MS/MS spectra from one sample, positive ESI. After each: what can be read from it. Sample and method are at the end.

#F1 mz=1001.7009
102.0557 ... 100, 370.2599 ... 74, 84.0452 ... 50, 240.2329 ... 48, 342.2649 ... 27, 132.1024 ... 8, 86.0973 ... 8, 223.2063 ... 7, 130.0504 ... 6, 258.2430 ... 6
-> Best ion formula, uncertain: C52H97N4O14+. This ion alone may not settle the call. (p = 0.72). Retention time: 16.2 min.

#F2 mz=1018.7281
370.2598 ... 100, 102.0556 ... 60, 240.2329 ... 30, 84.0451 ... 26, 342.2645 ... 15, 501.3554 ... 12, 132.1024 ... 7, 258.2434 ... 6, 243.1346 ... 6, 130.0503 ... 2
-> Likely formula C26H48N2O7 ([2M+NH4]+, ion C52H100N5O14+). This ion alone may not settle the call. (p = 0.78). Retention time: 16.2 min.

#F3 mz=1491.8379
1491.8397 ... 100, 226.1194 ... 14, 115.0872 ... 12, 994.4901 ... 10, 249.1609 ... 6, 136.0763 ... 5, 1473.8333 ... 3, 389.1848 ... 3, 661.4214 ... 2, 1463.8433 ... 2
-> Precursor loses CO to 1463.8433. Fragment formulas: 1473.8333 C74H113N12O19+, 389.1848 C20H21N8O+, 249.1609 C14H21N2O2+, 226.1194 C10H16N3O3+, 136.0763 C8H10NO+, 115.0872 C5H11N2O+. Likely formula C74H114N12O20 ([M+H]+, ion C74H115N12O20+). Class: Peptidomimetics. (p = 0.91). Retention time: 16.2 min.
Candidates for C74H114N12O20 [M+H]+, with the chance of each: Plipastatin B 1, CCCCCCCCCCCCCC(O)CC(=O)NC(CCC(=O)O)C(=O)NC(CCCN)C(=O)NC1Cc2ccc(cc2)OC(=O)C(C(C)CC)NC(=O)C(Cc2ccc(O)cc2)NC(=O)C(CCC(N)=O)NC(=O)C2CCCN2C(=O)C(C(C)C)NC(=O)C(CCC(=O)O)NC(=O)C(C(C)O)NC1=O: 21% | SNA-60-367-5, CCC(C)C1N=C(O)C(Cc2ccc(O)cc2)N=C(O)C(CCC(N)=O)N=C(O)C2CCCN2C(=O)C(C(C)C)N=C(O)C(CCC(=O)O)N=C(O)C(C(C)O)N=C(O)C(NC(=O)C(CCCN)NC(=O)C(CCC(=O)O)NC(=O)CC(O)CCCCCCCCCCC(C)C)Cc2ccc(cc2)OC1=O: 14% | SNA-60-367-8, CCCCCCCCCCCCCCC(O)CC(=O)NC(CCC(=O)O)C(=O)NC(CCCN)C(=O)NC1Cc2ccc(cc2)OC(=O)C(C(C)C)NC(=O)C(Cc2ccc(O)cc2)NC(=O)C(CCC(N)=O)NC(=O)C2CCCN2C(=O)C(C(C)C)NC(=O)C(CCC(=O)O)NC(=O)C(C(C)O)NC1=O: 5% | none of these: 60%

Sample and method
Organism: Bacillus amyloliquefaciens
MS platform: Q Exactive
Preparation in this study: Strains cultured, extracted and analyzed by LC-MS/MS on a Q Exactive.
Sample: strain: GZYCT-4
Data set: Tiny Earth JGI strains Batch 1
